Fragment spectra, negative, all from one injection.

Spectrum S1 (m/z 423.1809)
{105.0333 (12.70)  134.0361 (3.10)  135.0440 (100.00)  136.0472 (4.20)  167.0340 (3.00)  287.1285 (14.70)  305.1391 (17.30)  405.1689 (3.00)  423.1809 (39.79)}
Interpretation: Ion C25H27O6-, likely [M-H]- of C25H28O6; structure open. Energy setting: 27.5.

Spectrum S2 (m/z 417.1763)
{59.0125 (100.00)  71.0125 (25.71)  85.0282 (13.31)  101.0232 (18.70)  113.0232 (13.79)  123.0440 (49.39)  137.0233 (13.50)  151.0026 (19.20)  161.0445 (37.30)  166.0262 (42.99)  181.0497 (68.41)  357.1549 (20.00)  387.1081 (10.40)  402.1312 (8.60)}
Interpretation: Precursor loses C2H4O2 to 357.1549. Fragments with one fitting formula: 166.0262 C6H4N3O3-. Energy setting: 27.5.

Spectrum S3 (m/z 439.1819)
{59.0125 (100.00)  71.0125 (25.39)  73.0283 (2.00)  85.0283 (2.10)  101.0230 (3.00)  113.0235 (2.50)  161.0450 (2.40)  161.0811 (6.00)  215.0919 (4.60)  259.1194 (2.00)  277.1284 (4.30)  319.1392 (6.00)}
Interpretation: The ion is C18H31O12-. Energy setting: 27.5.

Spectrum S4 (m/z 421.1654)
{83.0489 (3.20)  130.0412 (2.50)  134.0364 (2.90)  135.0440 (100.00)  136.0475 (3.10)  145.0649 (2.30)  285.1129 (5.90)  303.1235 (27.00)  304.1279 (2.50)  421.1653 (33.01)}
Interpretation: Ion C25H25O6-, likely [M-H]- of C25H26O6; structure open. Energy setting: 27.5.

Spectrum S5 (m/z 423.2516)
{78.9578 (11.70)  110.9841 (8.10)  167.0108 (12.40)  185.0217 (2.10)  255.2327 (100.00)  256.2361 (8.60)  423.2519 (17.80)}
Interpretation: [M-H]- of C20H41O7P; a weak lead is CCCCCCCCCCCCCCCC(=O)OCC(O)COP(=O)(O)OC or something close to it. Energy setting: 27.5.
Ranked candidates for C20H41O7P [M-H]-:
- CCCCCCCCCCCCCCCC(=O)OCC(O)COP(=O)(O)OC 0.56
- CCCCCCCCCCCCCCCC(=O)OC(CO)COP(=O)(O)OC (in silico) 0.04
- (2-methoxy-3-phosphonooxypropyl) hexadecanoate, CCCCCCCCCCCCCCCC(=O)OCC(COP(=O)(O)O)OC 0.04
- none of these 0.36
Peaks:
- 167.0108 C4H8O5P-
- 255.2327 C16H31O2-
- 423.2519 C20H40O7P- (precursor)

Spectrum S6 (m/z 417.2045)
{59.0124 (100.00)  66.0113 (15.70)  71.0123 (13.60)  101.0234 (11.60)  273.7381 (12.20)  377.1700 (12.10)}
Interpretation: Unassigned. Energy setting: 27.5.

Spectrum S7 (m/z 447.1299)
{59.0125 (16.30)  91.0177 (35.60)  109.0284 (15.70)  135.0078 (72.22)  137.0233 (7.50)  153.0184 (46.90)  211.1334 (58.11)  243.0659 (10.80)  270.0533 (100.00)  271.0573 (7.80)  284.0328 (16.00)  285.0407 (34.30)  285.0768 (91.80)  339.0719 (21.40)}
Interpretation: Ion C22H23O10-, likely [M-H]- of C22H24O10; structure open. Energy setting: 27.5.
Ranked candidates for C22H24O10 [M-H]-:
- COc1ccc2c(c1O)OC1c3ccc(OC4OC(CO)C(O)C(O)C4O)cc3OCC21 0.04
- COc1cc(OC2OC(CO)C(O)C(O)C2O)c2c(O)c3c(cc2c1)CC(C)=COC3=O 0.03
- Dihydrowogonin 7-O-glucoside, COc1c(OC2OC(CO)C(O)C(O)C2O)cc(O)c2c1OC(c1ccccc1)CC2=O 0.03
- none of these 0.90
Peaks:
- 243.0659 C14H11O4-
- 270.0533 C15H10O5-•
- 284.0328 C15H8O6-•
- 285.0407 C15H9O6-
- 285.0768 C16H13O5-
- 339.0719 C15H15O9-

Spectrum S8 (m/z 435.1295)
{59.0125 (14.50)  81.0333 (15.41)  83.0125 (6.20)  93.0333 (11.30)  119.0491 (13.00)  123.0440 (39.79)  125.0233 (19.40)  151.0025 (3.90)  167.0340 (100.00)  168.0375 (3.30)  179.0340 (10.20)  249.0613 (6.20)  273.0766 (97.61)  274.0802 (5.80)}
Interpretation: Best ion formula, uncertain: C21H23O10-. The call may need more than this one scan. Energy setting: 27.5.

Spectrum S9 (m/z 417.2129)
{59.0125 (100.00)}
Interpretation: Best ion formula, uncertain: C20H33O9-. Energy setting: 27.5.

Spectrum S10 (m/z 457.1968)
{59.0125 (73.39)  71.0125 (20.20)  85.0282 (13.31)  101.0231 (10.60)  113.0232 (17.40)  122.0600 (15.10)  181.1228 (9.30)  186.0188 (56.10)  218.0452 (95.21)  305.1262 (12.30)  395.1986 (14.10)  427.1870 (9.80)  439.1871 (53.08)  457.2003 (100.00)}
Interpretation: Precursor loses H2O to 439.1871, CH2O to 427.1870. Energy setting: 27.5.

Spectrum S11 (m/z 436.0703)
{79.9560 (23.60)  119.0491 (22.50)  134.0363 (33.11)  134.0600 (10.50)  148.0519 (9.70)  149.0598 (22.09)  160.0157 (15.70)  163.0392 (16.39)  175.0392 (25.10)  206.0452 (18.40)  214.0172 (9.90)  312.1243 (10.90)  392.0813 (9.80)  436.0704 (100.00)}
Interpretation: Precursor loses CO2 to 392.0813. Energy setting: 27.5.

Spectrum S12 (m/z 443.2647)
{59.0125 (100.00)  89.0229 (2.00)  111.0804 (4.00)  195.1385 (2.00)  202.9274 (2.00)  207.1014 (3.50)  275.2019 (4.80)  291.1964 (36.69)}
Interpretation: Best ion formula, uncertain: C23H39O8-. Energy setting: 27.5.

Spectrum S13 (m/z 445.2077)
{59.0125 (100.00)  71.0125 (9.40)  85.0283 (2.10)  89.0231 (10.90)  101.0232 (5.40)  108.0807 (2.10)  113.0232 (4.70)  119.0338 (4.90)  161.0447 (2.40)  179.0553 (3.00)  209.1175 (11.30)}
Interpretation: Best ion formula, uncertain: C21H33O10-. The call may need more than this one scan. Energy setting: 27.5.

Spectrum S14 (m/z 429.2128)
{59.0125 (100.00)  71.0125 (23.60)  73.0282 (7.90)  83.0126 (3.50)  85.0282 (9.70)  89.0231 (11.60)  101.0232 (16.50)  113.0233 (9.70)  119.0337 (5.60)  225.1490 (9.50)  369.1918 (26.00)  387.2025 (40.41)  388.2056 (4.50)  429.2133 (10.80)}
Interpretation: Precursor loses C2H2O to 387.2025, C2H4O2 to 369.1918. Energy setting: 27.5.

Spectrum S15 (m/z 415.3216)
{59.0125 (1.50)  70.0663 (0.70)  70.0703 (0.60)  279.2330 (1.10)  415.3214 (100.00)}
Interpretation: Best ion formula, uncertain: C27H43O3-. Energy setting: 27.5.

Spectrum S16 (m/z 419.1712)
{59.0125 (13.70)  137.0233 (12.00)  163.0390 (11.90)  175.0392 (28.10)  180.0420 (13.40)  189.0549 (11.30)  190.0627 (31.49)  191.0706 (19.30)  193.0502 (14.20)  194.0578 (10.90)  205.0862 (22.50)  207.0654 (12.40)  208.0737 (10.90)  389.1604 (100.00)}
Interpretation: Precursor loses CH2O to 389.1604. Energy setting: 27.5.

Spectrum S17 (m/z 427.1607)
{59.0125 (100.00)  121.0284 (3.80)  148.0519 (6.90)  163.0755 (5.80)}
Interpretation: Best ion formula, uncertain: C20H27O10-. The call may need more than this one scan. Energy setting: 27.5.

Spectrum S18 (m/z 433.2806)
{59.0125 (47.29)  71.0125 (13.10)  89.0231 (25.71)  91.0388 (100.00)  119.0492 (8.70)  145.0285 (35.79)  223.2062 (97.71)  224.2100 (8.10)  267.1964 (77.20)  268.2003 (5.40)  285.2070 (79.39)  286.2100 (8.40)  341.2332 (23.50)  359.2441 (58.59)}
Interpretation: The ion is C22H41O8-. Energy setting: 27.5.
Peaks:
- 223.2062 C15H27O-
- 267.1964 C16H27O3-
- 285.2070 C16H29O4-
- 341.2332 C19H33O5-
- 359.2441 C19H35O6-

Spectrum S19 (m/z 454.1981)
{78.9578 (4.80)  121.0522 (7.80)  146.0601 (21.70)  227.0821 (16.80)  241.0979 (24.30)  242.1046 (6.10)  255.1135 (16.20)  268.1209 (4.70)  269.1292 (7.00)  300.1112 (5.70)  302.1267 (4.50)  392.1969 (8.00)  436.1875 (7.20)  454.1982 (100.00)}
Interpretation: Precursor loses H2O to 436.1875. Fragments with one fitting formula: 121.0522 C5H5N4-. Energy setting: 27.5.

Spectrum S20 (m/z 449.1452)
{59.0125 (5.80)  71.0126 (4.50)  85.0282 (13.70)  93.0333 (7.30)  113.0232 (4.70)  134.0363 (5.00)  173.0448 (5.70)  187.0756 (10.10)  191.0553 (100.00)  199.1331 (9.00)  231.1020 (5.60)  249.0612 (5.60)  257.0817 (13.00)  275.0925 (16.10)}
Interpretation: Best ion formula, uncertain: C22H25O10-. The call may need more than this one scan. Energy setting: 27.5.
Peaks:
- 173.0448 C7H9O5-
- 191.0553 C7H11O6-
- 231.1020 C14H15O3-
- 249.0612 C9H13O8-
- 257.0817 C15H13O4-
- 275.0925 C15H15O5-

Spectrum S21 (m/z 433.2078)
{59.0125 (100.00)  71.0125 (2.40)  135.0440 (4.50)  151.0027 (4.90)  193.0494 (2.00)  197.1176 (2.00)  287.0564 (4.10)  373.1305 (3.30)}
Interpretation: The ion is C20H33O10-. Energy setting: 27.5.

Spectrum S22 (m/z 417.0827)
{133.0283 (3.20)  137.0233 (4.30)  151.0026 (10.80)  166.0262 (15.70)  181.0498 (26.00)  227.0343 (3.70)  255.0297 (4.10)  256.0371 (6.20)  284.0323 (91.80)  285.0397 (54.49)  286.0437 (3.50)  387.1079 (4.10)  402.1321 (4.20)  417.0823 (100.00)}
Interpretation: Precursor loses C5H8O4 to 285.0397. Fragments with one fitting formula: 166.0262 C6H4N3O3-. Energy setting: 27.5.

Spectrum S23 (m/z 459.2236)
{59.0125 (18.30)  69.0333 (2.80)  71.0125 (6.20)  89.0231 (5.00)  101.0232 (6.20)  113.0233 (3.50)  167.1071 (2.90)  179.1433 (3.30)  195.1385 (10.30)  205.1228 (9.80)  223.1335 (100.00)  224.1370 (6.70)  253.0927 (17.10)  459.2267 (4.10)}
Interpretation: Ion C22H35O10-, likely [M-H]- of C22H36O10; structure open. Energy setting: 27.5.
Peaks:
- 195.1385 C12H19O2-
- 205.1228 C13H17O2-
- 223.1335 C13H19O3-
- 253.0927 C9H17O8-
- 459.2267 C22H35O10- (precursor)

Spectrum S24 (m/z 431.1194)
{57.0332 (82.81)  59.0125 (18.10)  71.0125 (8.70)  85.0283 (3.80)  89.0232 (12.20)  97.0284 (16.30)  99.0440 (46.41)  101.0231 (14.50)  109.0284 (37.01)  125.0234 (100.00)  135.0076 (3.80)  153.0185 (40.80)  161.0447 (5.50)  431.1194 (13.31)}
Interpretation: Best ion formula, uncertain: C18H23O12-. The call may need more than this one scan. Energy setting: 27.5.

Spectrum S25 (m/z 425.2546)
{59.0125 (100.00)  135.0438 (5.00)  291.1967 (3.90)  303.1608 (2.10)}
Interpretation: Best ion formula, uncertain: C23H37O7-. Energy setting: 27.5.

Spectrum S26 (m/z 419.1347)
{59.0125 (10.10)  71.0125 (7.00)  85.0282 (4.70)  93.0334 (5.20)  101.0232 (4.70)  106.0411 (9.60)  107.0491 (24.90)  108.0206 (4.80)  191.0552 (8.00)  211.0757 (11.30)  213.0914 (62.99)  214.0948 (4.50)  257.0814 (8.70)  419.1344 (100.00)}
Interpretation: Ranked ion formulas (unconfirmed): C20H21F2N4O2S- (100% of fragment height). If right, neutral C20H22F2N4O2S, [M-H]-. Assuming C20H21F2N4O2S-: fragments: 213.0914 C14H13O2-, 211.0757 C14H11O2-, 191.0552 C8H12FO2S-, 106.0411 C5H4N3-. Energy setting: 27.5.

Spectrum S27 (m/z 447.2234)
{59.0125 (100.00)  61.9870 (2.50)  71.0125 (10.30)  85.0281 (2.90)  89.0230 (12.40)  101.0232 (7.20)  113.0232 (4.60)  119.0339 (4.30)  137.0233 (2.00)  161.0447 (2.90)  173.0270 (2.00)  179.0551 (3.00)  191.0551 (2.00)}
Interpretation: Best ion formula, uncertain: C21H35O10-. The call may need more than this one scan. Energy setting: 27.5.

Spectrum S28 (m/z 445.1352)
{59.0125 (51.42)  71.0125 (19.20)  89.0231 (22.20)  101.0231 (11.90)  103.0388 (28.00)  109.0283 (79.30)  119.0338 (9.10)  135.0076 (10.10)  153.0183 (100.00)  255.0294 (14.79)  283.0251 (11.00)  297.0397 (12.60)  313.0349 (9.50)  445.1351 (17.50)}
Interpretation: Ion C19H25O12-, likely [M-H]- of C19H26O12; structure open. Energy setting: 27.5.

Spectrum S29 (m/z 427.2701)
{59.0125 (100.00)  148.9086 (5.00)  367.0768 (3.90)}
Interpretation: Ion C23H39O7-, likely [M-H]- of C23H40O7; structure open. Energy setting: 27.5.

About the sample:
Study organism: Wisteria sinensis
Mass spectrometer: Q Exactive
Dataset: Reference metabolome of Wisteria sinensis, several tissues, redundant spectra removed
